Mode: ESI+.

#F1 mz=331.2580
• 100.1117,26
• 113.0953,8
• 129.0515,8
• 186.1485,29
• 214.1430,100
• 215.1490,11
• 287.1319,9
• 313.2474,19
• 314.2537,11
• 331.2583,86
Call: Formula candidates: C17H35N2O4+ (49% of fragment height). The first would be C17H34N2O4 as [M+H]+. Assuming C17H35N2O4+: fragments: 313.2474 C17H33N2O3+, 214.1430 C11H20NO3+, 186.1485 C10H20NO2+, 113.0953 C7H13O+, 100.1117 C6H14N+. Precursor loses H2O to 313.2474. RT = 222 s

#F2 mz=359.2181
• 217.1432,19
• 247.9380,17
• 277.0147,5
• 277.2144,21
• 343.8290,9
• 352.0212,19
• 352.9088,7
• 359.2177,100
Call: Tentative composition C20H32NaO4+. RT = 323 s

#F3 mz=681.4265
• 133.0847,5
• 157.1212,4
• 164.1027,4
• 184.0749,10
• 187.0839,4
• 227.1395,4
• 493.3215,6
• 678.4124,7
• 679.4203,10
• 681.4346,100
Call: Not annotated. RT = 403 s

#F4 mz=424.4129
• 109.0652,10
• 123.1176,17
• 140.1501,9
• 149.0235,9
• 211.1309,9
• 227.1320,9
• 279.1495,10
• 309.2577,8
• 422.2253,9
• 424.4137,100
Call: Low-mass fragments fit 123.1176 C9H15+. RT = 425 s

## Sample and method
Sample origin: Homo sapiens
Instrument: maXis
Study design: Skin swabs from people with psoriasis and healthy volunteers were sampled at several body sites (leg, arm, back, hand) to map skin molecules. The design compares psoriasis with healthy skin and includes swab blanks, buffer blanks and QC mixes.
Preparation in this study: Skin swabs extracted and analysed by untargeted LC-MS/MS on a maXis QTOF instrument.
Material: skin swab
Clinical group: healthy
Study: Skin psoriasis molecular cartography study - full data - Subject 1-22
Tags: Skin, Psoriasis
